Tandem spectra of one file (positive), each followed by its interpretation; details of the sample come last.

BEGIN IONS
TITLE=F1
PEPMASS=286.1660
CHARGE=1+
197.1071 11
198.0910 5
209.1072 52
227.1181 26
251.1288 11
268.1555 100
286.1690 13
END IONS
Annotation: Mass differences fit H2O to 268.1555, H2O + NH3 to 251.1288. RT = 2.2 min

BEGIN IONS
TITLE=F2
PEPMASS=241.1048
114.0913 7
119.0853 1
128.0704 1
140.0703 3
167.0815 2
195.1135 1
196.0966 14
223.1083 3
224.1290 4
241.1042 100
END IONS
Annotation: Small ions: 167.0815 C8H11N2O2+. RT = 2.9 min

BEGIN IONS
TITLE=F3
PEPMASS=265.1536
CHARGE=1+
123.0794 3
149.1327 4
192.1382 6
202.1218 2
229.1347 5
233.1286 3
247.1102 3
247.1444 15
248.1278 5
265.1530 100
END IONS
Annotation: Mass differences fit NH3 to 248.1278. Small ions: 149.1327 C11H17+. RT = 2.9 min

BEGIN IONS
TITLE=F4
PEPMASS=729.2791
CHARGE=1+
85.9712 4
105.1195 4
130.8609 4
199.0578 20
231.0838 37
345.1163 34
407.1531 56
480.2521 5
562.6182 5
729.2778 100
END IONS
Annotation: Candidate ion formulas, none certain: C41H42N2NaO9+ (76% of fragment height). RT = 3.3 min

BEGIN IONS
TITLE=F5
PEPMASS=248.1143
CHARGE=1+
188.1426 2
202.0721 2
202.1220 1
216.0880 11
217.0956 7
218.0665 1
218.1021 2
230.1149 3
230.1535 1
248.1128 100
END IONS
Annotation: Mass differences fit CH4O to 216.0880, C2H6O to 202.0721. RT = 3.3 min

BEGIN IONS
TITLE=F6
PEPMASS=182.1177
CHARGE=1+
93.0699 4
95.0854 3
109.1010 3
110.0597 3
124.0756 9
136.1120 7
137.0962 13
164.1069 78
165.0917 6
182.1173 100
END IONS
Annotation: Likely formula C10H15NO2 ([M+H]+, ion C10H16NO2+). Estimated probability 0.87. RT = 3.8 min.
Fragment ions: 93.0699 = C7H9+ | 95.0854 = C7H11+ | 109.1010 = C8H13+ | 110.0597 = C6H8NO+ | 124.0756 = C7H10NO+ | 136.1120 = C9H14N+ | 137.0962 = C9H13O+ | 164.1069 = C10H14NO+ | 165.0917 = C10H13O2+ | 182.1173 = C10H16NO2+ precursor

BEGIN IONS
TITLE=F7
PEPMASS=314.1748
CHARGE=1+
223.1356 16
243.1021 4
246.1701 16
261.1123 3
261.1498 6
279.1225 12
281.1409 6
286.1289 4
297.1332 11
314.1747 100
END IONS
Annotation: Not annotated. RT = 3.9 min

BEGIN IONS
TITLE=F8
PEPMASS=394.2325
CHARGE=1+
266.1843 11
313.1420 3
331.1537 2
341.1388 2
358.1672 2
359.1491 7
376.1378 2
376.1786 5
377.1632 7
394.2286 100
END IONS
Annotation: No annotation. RT = 4.0 min

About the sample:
Source given for the study: environmental samples
MS platform: Q Exactive
Extract: solid phase extraction (PPL), methanol
Method: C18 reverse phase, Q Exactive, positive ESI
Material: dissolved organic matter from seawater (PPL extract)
Study: Lab ETNP 2017 and 2018
Tags: DOM, marine metabolomes
